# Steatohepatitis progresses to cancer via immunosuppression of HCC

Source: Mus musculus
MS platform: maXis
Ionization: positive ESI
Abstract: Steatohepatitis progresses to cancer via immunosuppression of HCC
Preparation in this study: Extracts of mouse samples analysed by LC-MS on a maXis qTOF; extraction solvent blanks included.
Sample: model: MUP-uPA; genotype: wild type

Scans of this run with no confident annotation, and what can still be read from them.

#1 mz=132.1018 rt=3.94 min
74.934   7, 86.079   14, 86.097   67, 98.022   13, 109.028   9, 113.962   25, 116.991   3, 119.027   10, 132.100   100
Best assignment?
Ion C6H14NO2+, likely [M+H]+ of C6H13NO2; structure open.

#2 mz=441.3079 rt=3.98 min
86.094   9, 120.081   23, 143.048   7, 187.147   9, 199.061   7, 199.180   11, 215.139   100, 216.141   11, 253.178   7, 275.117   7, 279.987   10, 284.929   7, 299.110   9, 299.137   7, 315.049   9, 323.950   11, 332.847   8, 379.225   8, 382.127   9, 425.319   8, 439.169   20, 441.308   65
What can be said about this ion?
Tentative composition C22H41N4O5+. A better scan would help confirm this. (p = 0.76).
Assigned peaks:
120.081: C8H10N+
187.147: C14H19+
199.180: C11H23N2O+
215.139: C10H19N2O3+
299.137: C12H19N4O5+
441.308: precursor

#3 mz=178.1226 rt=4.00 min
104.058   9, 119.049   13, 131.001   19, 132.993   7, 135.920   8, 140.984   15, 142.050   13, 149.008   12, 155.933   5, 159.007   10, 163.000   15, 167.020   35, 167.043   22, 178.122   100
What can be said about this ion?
Ion formula C11H16NO+; adduct and structure open. A better scan would help confirm this.

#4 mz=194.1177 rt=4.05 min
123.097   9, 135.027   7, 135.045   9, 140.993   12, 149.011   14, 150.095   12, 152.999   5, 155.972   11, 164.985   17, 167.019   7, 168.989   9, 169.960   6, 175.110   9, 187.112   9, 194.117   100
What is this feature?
Tentative composition C11H16NO2+. A better scan would help confirm this.

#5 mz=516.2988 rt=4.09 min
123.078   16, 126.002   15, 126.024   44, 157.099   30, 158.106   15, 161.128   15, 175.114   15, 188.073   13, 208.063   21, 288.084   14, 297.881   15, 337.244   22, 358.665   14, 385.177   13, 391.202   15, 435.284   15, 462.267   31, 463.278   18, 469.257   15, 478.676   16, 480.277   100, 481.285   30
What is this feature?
Tentative composition C26H46NO7S+. (p = 0.85).
Assigned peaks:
126.002: CH4NO6+
175.114: C9H19OS+
188.073: C8H14NO2S+
208.063: C7H14NO4S+
462.267: C26H40NO4S+ (loss of 3 H2O)
469.257: C25H41O6S+ (loss of CH5NO)
480.277: C26H42NO5S+ (loss of 2 H2O)

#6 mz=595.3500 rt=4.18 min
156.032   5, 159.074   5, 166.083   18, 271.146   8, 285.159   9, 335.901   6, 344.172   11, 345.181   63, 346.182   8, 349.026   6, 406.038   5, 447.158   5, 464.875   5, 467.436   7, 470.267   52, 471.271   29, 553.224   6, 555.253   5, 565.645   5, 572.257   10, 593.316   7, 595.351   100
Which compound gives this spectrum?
Tentative composition C33H47N4O6+. (p = 0.56).
Assigned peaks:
285.159: C17H21N2O2+
471.271: C28H39O6+
595.351: precursor

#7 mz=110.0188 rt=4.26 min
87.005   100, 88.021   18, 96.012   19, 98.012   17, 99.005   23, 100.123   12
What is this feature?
Reads as magnesium adduct ion (MgC2H7O2Na+). A better scan would help confirm this. (p = 0.80)

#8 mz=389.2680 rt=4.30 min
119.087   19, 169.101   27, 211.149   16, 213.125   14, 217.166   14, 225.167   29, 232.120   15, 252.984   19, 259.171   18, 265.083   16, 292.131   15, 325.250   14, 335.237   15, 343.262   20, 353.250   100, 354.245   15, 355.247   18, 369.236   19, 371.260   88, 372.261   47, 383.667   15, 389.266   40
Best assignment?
Ion formula C24H37O4+; adduct and structure open. Much of the strong signal is not assigned to this ion.

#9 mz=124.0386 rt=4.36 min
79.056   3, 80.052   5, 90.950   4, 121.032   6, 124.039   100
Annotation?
Tentative composition C6H6NO2+.

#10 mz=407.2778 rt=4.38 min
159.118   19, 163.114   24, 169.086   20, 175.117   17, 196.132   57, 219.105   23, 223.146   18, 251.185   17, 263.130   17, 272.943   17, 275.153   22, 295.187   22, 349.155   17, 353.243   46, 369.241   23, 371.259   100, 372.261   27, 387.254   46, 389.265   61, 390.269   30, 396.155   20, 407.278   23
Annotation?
Tentative composition C24H39O5+.

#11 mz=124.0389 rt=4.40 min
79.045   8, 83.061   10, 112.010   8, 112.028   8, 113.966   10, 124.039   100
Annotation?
Tentative composition C6H6NO2+.

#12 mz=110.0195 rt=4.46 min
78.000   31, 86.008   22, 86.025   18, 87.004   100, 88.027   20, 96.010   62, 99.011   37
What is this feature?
Reads as magnesium adduct ion (MgC2H7O2Na+). (p = 0.81)

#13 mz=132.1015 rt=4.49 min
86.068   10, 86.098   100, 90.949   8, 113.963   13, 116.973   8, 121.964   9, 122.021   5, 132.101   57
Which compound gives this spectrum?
Ion C6H14NO2+, likely [M+H]+ of C6H13NO2; structure open. Class: Carboxylic acids and derivatives. A better scan would help confirm this. (p = 0.92).
Candidates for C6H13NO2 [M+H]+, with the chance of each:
Leucine, CC(C)CC(N)C(=O)O (0.21)
Isoleucine, CCC(C)C(N)C(=O)O (0.04)
other (0.75)
Assigned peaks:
86.098: C5H12N+ (loss of CH2O2)
132.101: precursor

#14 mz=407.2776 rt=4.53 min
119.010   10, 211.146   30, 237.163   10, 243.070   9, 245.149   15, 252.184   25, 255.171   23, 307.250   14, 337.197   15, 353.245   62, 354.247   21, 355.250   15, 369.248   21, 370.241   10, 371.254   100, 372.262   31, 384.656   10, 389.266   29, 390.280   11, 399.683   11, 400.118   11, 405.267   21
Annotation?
Tentative composition C24H39O5+. (p = 0.90).
Assigned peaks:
211.146: C16H19+
307.250: C16H35O5+
337.197: C19H29O5+ (loss of C5H10)
353.245: C24H33O2+ (loss of 3 H2O)
371.254: C24H35O3+ (loss of 2 H2O)
389.266: C24H37O4+ (loss of H2O)

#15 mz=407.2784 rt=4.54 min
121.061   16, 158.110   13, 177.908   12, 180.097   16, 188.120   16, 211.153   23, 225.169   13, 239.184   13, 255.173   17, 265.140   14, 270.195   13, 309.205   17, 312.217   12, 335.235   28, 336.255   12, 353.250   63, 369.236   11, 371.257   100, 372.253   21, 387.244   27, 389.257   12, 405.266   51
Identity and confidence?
Tentative composition C24H39O5+.

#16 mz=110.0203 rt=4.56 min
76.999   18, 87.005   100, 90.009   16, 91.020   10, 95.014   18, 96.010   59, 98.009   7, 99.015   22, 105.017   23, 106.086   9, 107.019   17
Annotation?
Reads as magnesium adduct ion (MgC2H7O2Na+). A better scan would help confirm this. (p = 0.80)

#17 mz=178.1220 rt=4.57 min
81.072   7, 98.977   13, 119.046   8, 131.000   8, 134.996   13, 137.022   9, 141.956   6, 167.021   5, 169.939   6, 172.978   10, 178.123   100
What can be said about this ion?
Tentative composition C11H16NO+. A better scan would help confirm this.

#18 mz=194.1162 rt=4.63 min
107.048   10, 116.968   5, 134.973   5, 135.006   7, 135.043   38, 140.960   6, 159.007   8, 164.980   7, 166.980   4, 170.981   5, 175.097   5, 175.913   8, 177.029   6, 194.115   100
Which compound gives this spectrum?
Ion formula C11H16NO2+; adduct and structure open. A better scan would help confirm this.

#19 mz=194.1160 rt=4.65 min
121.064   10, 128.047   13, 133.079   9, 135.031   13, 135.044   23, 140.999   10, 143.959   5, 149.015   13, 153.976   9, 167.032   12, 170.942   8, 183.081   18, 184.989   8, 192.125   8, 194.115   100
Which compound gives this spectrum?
Tentative composition C11H16NO2+. A better scan would help confirm this.

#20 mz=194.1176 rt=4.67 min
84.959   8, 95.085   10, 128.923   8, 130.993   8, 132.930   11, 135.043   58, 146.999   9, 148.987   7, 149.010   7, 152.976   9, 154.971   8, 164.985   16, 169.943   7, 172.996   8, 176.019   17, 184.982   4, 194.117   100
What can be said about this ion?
Tentative composition C11H16NO2+.

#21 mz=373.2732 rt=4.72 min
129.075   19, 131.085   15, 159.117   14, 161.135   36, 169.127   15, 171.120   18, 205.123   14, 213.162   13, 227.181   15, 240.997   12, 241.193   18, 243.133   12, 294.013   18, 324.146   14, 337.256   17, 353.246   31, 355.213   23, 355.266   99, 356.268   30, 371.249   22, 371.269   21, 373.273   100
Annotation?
Ion formula C24H37O3+; adduct and structure open.

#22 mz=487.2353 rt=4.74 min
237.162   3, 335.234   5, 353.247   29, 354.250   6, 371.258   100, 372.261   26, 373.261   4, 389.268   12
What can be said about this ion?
Ion C24H39O8S+, likely [M+H]+ of C24H38O8S; structure open. (p = 0.77).
Candidates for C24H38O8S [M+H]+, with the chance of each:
CC(CCC(=O)O)C1CCC2C3C(OS(=O)(=O)O)CC4CC(=O)CCC4(C)C3CC(O)C12C (0.32)
CC(CCC(=O)O)C1CCC2C3C(O)CC4CC(=O)CCC4(C)C3CC(OS(=O)(=O)O)C12C (in silico) (0.04)
CC(CCC(=O)O)C1CCC2C3C(O)C=C4CC(OS(=O)(=O)O)CCC4(C)C3CC(O)C12C (in silico) (0.03)
other (0.61)
Assigned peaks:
353.247: C21H37O2S+
371.258: C21H39O3S+
389.268: C24H37O4+ (loss of H2O4S)
